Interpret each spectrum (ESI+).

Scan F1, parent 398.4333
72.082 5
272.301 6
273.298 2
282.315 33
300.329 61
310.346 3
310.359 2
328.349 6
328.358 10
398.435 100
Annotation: Ion formula C26H56NO+; adduct and structure open. This scan alone may not settle the call. RT 9.2 min.

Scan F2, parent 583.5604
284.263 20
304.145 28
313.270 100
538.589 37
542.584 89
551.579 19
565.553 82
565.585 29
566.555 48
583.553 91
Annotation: Reads as inorganic or metal-containing ion. Confidence 0.65. RT 8.9 min.

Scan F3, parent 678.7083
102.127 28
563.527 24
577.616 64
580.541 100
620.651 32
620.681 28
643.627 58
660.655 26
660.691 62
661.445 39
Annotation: By mass alone: 102.127 C6H16N+. RT 9.1 min.

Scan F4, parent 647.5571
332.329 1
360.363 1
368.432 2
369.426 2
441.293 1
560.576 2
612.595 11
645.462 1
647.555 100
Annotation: Ion formula C39H76NaO5+; adduct and structure open. Another ion of the same compound would help confirm this. RT 8.9 min.

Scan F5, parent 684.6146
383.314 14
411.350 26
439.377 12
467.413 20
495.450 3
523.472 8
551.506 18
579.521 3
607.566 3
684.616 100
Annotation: Ion formula C41H82NO6+; adduct and structure open. This scan alone may not settle the call. Confidence 0.90. RT 9.2 min.
Fragment ions: 383.314 C23H43O4+; 439.377 C27H51O4+; 523.472 C33H63O4+; 551.506 C38H65NO+•; 607.566 C39H75O4+ (loss of C2H7NO2); 684.616 precursor

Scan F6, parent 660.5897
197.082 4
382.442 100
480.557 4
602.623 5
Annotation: Ranked ion formulas (unconfirmed): C42H78NO4+ (56% of fragment height). RT 9.5 min.

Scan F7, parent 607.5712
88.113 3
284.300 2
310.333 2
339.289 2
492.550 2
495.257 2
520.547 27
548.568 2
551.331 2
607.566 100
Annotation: Reads as inorganic or metal-containing ion. Confidence 0.80. RT 8.9 min.

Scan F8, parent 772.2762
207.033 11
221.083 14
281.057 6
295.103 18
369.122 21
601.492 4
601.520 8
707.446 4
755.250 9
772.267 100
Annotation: Reads as siloxane background ion. This scan alone may not settle the call. Confidence 0.92. RT 9.1 min.

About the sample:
Sample origin: Mus musculus
Time: 16 weeks of age
Treatment: high-fat diet
Material: dorsal root ganglia
Strain: C57BL/6
Data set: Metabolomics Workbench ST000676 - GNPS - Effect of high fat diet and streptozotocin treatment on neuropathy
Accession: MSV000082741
